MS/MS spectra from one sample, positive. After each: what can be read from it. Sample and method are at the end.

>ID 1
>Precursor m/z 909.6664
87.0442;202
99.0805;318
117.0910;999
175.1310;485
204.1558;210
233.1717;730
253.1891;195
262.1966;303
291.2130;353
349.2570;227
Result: By mass alone: 117.0910 C6H13O2+, 99.0805 C6H11O+, 87.0442 C4H7O2+. Formula: undetermined. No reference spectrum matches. Observed at 9.6 min.

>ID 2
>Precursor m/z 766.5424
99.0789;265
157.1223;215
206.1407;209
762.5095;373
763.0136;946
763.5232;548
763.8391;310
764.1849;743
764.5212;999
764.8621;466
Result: Tentative composition C43H77NO8P+. This scan alone may not settle the call. Some main peaks are unassigned, so the spectrum may be mixed. Observed at 9.2 min.

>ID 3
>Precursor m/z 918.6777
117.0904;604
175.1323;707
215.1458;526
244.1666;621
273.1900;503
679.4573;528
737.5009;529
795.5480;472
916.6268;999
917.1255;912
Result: Formula: undetermined. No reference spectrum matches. Observed at 9.6 min.

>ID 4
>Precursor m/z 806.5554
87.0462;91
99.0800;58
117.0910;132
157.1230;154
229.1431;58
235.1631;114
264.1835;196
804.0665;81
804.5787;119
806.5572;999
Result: By mass alone: 157.1230 C9H17O2+, 117.0910 C6H13O2+. Formula: undetermined. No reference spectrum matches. Observed at 9.4 min.

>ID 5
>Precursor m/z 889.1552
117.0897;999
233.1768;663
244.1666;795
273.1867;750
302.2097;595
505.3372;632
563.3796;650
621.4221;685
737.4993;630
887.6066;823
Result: Formula: undetermined. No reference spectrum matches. Observed at 9.4 min.

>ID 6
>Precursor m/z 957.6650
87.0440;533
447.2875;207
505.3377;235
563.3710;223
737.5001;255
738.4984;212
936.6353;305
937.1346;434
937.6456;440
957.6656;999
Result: By mass alone: 87.0440 C4H7O2+. Formula: undetermined. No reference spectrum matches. Observed at 9.9 min.

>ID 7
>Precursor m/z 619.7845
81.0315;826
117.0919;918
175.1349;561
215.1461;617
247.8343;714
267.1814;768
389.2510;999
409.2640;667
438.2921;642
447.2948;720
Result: Formula: undetermined. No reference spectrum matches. Observed at 9.6 min.

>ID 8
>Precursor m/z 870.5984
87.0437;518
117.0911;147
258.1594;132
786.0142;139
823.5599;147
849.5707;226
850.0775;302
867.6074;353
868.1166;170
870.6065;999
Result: By mass alone: 117.0911 C6H13O2+, 87.0437 C4H7O2+. Formula: undetermined. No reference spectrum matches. Observed at 9.4 min.

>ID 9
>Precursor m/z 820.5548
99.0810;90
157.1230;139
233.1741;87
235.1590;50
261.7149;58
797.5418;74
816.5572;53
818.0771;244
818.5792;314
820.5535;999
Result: By mass alone: 157.1230 C9H17O2+, 99.0810 C6H11O+. Formula: undetermined. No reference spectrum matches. Observed at 9.6 min.

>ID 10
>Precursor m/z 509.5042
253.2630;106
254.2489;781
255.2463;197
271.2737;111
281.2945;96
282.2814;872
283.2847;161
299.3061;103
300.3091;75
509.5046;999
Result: Ion formula C32H65N2O2+; adduct and structure open. This scan alone may not settle the call. Observed at 9.7 min.

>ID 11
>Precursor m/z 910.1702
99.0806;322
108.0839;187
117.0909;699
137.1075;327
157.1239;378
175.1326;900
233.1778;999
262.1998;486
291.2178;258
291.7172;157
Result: By mass alone: 137.1075 C8H13N2+, 99.0806 C6H11O+. Formula: undetermined. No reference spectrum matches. Observed at 9.5 min.

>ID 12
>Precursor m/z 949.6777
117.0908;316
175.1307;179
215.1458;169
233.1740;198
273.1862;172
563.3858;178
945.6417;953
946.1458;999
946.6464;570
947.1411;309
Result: Formula: undetermined. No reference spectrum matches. Observed at 9.7 min.

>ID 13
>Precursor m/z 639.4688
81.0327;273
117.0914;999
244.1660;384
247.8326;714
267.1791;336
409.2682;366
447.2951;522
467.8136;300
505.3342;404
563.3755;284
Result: By mass alone: 117.0914 C6H13O2+. Formula: undetermined. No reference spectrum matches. Observed at 9.8 min.

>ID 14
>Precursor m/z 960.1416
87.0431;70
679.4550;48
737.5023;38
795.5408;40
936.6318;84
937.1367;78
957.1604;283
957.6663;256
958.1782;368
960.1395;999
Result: By mass alone: 87.0431 C4H7O2+. Formula: undetermined. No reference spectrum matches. Observed at 9.9 min.

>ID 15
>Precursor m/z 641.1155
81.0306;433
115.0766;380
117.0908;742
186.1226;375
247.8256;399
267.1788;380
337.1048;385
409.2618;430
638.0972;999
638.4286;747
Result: Tentative composition C30H25O16+. This scan alone may not settle the call. Some main peaks are unassigned, so the spectrum may be mixed. Observed at 9.7 min.

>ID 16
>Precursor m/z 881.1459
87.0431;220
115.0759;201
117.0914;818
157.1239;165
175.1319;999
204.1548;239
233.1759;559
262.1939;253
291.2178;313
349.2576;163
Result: By mass alone: 117.0914 C6H13O2+, 115.0759 C6H11O2+, 87.0431 C4H7O2+. Formula: undetermined. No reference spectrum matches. Observed at 9.3 min.

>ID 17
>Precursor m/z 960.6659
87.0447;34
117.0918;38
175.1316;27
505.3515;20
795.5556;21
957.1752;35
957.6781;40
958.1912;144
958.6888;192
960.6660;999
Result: By mass alone: 117.0918 C6H13O2+, 87.0447 C4H7O2+. Formula: undetermined. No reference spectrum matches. Observed at 9.7 min.

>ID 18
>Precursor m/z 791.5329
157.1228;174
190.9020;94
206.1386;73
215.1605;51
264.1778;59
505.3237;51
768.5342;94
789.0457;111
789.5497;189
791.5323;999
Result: By mass alone: 157.1228 C9H17O2+. Formula: undetermined. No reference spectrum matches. Observed at 9.4 min.

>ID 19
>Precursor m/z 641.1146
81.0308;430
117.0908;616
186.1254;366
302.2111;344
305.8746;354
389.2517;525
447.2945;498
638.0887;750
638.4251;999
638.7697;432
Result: Tentative composition C30H25O16+. This scan alone may not settle the call. Some main peaks are unassigned, so the spectrum may be mixed. Observed at 9.7 min.

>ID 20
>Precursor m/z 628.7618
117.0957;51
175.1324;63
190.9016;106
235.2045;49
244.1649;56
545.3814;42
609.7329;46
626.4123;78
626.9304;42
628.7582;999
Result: Reads as inorganic or metal-containing ion. This scan alone may not settle the call. Observed at 9.4 min.

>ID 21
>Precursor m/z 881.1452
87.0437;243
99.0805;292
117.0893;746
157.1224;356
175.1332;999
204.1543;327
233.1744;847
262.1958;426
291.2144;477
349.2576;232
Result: By mass alone: 157.1224 C9H17O2+, 99.0805 C6H11O+, 87.0437 C4H7O2+. Formula: undetermined. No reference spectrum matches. Observed at 9.3 min.

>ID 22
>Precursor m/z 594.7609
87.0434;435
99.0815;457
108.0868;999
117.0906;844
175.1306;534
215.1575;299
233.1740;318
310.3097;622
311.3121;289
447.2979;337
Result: By mass alone: 87.0434 C4H7O2+. Formula: undetermined. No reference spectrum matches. Observed at 9.3 min.

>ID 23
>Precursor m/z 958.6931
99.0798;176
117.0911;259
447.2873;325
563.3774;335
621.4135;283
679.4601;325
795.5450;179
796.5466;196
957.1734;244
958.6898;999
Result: By mass alone: 117.0911 C6H13O2+. Formula: undetermined. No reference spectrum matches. Observed at 9.7 min.

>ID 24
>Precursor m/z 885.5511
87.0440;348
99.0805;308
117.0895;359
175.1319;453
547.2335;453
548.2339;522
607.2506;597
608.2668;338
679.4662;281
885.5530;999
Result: Tentative composition C55H73N4O6+. Likely class: Tetrapyrroles and derivatives. Observed at 9.4 min.
Peak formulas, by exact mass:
87.0440: C4H7O2+
99.0805: C6H11O+
175.1319: C9H19O3+
547.2335: C33H31N4O4+
679.4662: C41H63N2O6+
885.5530: C55H73N4O6+ (precursor)
Structure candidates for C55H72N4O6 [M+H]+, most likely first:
14% Pheophytin-b, C=Cc1c(C)c2cc3nc(c4c5[nH]c(cc6nc(cc1[nH]2)C(C=O)=C6CC)c(C)c5C(=O)C4C(=O)OC)C(CCC(=O)OCC=C(C)CCCC(C)CCCC(C)CCCC(C)C)C3C
9% C=CC1=C(C)c2cc3[nH]c(c4c5nc(cc6[nH]c(cc1n2)c(C=O)c6CC)C(C)=C5C(=O)C4C(=O)OC)C(CCC(=O)OCC=C(C)CCCC(C)CCCC(C)CCCC(C)C)C3C
4% CCC1=C(C)c2cc3[nH]c(cc4nc(c5c6[nH]c(cc1n2)c(C)c6C(O)=C5C(=O)OC)C(CCC(=O)OCC=C(C)CCCC(C)CCCC(C)CCCC(C)C)=C4C)c(C)c3C(C)=O
4% C=Cc1c(C=O)c2cc3nc(c4c5[nH]c(cc6nc(cc1[nH]2)C(C)=C6CC)c(C)c5C(=O)C4C(=O)OC)C(CCC(=O)OCC=C(C)CCCC(C)CCCC(C)CCCC(C)C)C3C
69% something else

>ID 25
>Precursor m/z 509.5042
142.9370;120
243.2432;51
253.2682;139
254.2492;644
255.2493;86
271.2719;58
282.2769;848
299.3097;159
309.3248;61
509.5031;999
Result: Ion formula C32H65N2O2+; adduct and structure open. This scan alone may not settle the call. Observed at 9.7 min.

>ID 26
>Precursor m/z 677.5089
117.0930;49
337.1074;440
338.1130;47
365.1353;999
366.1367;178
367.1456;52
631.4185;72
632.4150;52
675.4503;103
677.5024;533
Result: Tentative composition C37H70N2NaO7+. This scan alone may not settle the call. Observed at 9.4 min.

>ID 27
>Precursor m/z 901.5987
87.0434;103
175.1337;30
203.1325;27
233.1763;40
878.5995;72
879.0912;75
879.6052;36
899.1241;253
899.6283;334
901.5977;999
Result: By mass alone: 87.0434 C4H7O2+. Formula: undetermined. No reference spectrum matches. Observed at 9.5 min.

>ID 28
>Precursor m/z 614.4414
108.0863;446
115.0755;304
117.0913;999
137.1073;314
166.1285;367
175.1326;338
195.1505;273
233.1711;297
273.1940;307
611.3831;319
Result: By mass alone: 137.1073 C8H13N2+, 117.0913 C6H13O2+, 115.0755 C6H11O2+. Formula: undetermined. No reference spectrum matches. Observed at 9.5 min.

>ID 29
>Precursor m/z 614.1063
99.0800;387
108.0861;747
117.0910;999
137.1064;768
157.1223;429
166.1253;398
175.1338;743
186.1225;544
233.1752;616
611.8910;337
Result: By mass alone: 157.1223 C9H17O2+, 137.1064 C8H13N2+, 117.0910 C6H13O2+. Formula: undetermined. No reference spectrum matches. Observed at 9.6 min.

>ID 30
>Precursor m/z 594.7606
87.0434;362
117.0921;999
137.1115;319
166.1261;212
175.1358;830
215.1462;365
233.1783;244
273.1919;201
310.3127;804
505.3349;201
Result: By mass alone: 87.0434 C4H7O2+. Formula: undetermined. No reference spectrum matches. Observed at 9.3 min.

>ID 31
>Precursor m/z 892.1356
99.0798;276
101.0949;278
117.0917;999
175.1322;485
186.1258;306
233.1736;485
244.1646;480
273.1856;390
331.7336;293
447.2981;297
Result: By mass alone: 117.0917 C6H13O2+. Formula: undetermined. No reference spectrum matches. Observed at 9.3 min.

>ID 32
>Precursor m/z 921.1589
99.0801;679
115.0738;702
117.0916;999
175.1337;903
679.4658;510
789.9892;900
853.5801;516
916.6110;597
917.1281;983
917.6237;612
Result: By mass alone: 117.0916 C6H13O2+. Formula: undetermined. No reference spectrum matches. Observed at 9.5 min.

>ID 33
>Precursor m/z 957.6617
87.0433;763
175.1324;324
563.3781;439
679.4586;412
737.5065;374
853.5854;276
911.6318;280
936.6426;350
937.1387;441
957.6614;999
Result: By mass alone: 87.0433 C4H7O2+. Formula: undetermined. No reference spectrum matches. Observed at 9.8 min.

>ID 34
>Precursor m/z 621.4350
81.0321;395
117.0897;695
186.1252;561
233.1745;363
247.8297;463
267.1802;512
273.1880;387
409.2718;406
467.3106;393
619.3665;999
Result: Formula: undetermined. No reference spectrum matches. Observed at 9.5 min.

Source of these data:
Sample origin: Homo sapiens
Mass spectrometer: maXis
Preparation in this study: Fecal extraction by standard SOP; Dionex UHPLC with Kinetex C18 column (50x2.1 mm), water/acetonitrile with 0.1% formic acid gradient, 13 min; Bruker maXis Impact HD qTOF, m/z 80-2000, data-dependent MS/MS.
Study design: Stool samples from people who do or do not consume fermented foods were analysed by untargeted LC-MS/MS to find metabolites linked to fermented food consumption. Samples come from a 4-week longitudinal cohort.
Material: feces
Title: Danone fermentation study
Tags: fecal, fermentation, fermented foods
